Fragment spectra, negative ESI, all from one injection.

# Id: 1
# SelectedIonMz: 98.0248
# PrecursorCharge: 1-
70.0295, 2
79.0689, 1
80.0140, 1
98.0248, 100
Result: C4H4NO2-; most likely C4H5NO2 as [M-H]-. No structure assigned. (p = 0.89). RT = 41.9 min.
Assigned peaks: 70.0295 = C3H4NO- (CO lost); 80.0140 = C4H2NO- (H2O lost); 98.0248 = C4H4NO2- (precursor)

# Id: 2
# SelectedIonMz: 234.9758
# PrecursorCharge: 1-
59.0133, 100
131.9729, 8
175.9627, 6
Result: Small ions: 59.0133 C2H3O2-. Formula candidates: C6H4ClN2O6- (81% of fragment height). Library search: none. RT = 44.0 min

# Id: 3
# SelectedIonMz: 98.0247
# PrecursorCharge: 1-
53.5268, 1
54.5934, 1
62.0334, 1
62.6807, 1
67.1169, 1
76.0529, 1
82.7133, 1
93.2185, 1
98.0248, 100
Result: Ion formula C4H4NO2-; adduct and structure open. A better scan would help confirm this. RT = 42.3 min

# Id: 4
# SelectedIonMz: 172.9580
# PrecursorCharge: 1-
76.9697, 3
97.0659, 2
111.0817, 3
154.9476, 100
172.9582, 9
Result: Reads as inorganic or metal-containing ion. (p = 0.80). RT = 42.1 min

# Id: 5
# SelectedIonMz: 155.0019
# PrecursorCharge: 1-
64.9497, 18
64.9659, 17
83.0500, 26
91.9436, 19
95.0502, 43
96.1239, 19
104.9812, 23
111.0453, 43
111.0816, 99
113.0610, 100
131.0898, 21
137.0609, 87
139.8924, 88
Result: No formula scored well. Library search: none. RT = 42.1 min

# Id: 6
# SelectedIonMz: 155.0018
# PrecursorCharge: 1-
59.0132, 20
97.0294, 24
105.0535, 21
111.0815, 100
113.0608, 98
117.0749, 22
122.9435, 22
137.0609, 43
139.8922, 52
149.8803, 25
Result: No formula scored well. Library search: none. RT = 44.4 min

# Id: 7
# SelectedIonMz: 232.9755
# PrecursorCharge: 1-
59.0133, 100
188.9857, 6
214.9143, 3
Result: Small ions: 59.0133 C2H3O2-. Formula candidates: C7H5O7S- (63% of fragment height). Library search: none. RT = 42.1 min

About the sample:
Organism or sample type: Mus musculus
Instrument: Thermo Exactive Plus Orbitrap
Method: HILIC, negative mode
Treatment: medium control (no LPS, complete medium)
Genotype: wild type
Material: bone marrow-derived macrophages
Time: 9 h
This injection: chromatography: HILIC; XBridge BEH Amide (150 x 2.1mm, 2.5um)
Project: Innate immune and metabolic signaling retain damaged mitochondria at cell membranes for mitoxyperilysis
